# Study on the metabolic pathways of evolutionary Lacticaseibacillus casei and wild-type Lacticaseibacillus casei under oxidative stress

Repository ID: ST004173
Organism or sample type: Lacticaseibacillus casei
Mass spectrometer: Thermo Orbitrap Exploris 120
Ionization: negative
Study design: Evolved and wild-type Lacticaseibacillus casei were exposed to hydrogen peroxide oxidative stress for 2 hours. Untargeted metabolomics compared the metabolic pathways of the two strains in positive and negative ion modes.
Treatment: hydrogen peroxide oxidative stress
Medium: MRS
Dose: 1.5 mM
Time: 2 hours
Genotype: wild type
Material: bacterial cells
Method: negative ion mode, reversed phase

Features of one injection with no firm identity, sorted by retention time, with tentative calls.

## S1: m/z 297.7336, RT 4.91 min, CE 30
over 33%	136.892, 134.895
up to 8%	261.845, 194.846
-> Reads as inorganic or metal-containing ion.

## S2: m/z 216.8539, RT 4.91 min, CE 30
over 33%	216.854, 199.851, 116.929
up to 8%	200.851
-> Reads as inorganic or metal-containing ion.

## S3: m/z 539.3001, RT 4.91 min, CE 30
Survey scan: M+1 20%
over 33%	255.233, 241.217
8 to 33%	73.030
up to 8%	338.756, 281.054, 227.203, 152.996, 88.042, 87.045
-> C25H48O10P-; most likely C25H49O10P as [M-H]-. No structure assigned. Class: Glycerophospholipids.
Fragment ions: m/z 255.233 C16H31O2-; m/z 241.217 C15H29O2-; m/z 152.996 C3H6O5P-; m/z 87.045 C4H7O2-; m/z 73.030 C3H5O2-
